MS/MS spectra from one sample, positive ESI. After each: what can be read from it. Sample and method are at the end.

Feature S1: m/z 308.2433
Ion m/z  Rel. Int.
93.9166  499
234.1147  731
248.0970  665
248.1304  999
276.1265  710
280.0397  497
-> Tentative composition C15H34NO5+. This ion alone may not settle the call. Elutes at 11.7 min.

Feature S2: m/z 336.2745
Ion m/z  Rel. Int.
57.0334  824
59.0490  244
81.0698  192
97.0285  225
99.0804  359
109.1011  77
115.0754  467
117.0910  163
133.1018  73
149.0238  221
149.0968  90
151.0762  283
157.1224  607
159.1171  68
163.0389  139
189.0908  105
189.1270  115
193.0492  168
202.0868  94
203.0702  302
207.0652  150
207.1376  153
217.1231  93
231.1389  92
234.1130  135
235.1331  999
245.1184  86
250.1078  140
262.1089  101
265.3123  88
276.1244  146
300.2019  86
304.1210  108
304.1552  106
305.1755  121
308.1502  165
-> Likely formula C17H34O5 ([M+NH4]+, ion C17H38NO5+). Elutes at 11.8 min.

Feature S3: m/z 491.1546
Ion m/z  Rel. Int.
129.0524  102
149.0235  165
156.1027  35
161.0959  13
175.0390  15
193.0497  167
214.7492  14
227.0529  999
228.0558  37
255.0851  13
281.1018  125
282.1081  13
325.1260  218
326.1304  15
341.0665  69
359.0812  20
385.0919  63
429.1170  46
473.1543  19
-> Composition C24H27O11+; not identified further. This scan alone may not settle the call. Elutes at 11.9 min.

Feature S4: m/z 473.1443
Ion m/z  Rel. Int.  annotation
131.0492  17
133.0288  36
149.0237  999  C8H5O3+
150.0271  65
167.0341  11
175.0395  178  C10H7O3+
176.0428  13
177.0552  22
193.0501  708  C10H9O4+
194.0535  59
219.0659  46  C12H11O4+
237.0762  23
263.0920  38
264.1965  12
281.1025  12
341.0666  614  C18H13O7+ loss of C6H12O3
342.0699  104
343.0818  33
359.0771  427  C18H15O8+ loss of C6H10O2
360.0807  63
385.0929  823  C20H17O8+ loss of C4H8O2
386.0964  157
429.1193  370  C22H21O9+ loss of C2H4O
430.1224  77
473.1438  117  precursor
-> Tentatively O=C1OCCOCCOC(=O)c2cccc(c2)C(=O)OCCOCCOC(=O)c2cccc1c2 or a related isomer (C24H24O10, [M+H]+). Class: Carboxylic acids and derivatives. Elutes at 11.9 min.
Chance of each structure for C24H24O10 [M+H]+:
  0.30 O=C1OCCOCCOC(=O)c2ccc(cc2)C(=O)OCCOCCOC(=O)c2ccc1cc2
  0.10 O=C1OCCOCCOC(=O)c2cccc(c2)C(=O)OCCOCCOC(=O)c2cccc1c2
  0.05 O=C1OCCOCCOC(=O)c2ccccc2C(=O)OCCOCCOC(=O)c2ccccc21
  0.55 other

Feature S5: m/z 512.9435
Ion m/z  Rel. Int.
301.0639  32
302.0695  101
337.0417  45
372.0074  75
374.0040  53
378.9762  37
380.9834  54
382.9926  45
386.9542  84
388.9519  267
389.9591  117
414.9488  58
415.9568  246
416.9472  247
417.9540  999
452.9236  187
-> Likely inorganic or metal-containing ion. Elutes at 12.0 min.

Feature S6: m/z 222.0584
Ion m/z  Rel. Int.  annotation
148.0219  29
162.0375  47  C9H8NS+ (*CCc1nc2ccccc2s1)
190.0325  999  C10H8NOS+ loss of CH4O
222.0598  107  precursor
-> Likely methyl 3-(1,3-benzothiazol-2-yl)propanoate, COC(=O)CCc1nc2ccccc2s1 (C11H11NO2S, [M+H]+). Class: Benzothiazoles. Elutes at 12.1 min.
Chance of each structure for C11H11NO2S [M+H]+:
  0.72 methyl 3-(1,3-benzothiazol-2-yl)propanoate, COC(=O)CCc1nc2ccccc2s1
  0.28 other

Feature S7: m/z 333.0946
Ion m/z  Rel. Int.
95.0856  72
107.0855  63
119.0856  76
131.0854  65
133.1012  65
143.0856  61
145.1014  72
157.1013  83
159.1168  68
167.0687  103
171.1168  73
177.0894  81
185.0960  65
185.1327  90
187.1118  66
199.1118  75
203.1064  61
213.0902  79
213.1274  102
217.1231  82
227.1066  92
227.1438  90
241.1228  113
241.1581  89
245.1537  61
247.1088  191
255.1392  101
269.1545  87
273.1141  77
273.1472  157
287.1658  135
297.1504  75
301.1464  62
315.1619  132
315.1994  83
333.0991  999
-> Likely calcium adduct ion: CaC15H21N2O2S+. Elutes at 12.1 min.

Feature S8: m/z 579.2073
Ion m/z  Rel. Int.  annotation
52.0632  22
58.8931  21
62.0234  24
129.0525  127  C4H10NaO3+
140.1078  38
149.0236  81  C8H5O3+
156.1021  39
193.0499  47  C10H9O4+
194.0531  37
227.0530  999  C8H12NaO6+
228.0572  94
277.0695  58
281.1031  114
282.1055  116
325.1262  431  C14H22NaO7+
326.1281  78
353.0389  20
360.0841  31
365.1256  23
375.0722  36
375.1418  167  C18H24NaO7+
376.1504  30
385.0962  36
386.1007  60
393.1594  45  C13H29O13+ loss of C13H7Na
424.8051  24
429.1220  20
430.1318  73
463.0677  40
463.1215  704  C20H24NaO11+ loss of C6H12O2
464.1239  179
472.8953  21
474.1602  46
475.1735  19
491.1630  40
492.1642  34
-> Likely formula C26H36O13 ([M+Na]+, ion C26H36NaO13+). This scan alone may not settle the call. Elutes at 12.2 min.

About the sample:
Source given for the study: environmental samples
MS platform: Q Exactive
Preparation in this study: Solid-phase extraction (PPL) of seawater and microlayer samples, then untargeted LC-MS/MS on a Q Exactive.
Material: total organic matter
Extract: solid-phase extraction (PPL)
Setting: seaspray mesocosm
Study: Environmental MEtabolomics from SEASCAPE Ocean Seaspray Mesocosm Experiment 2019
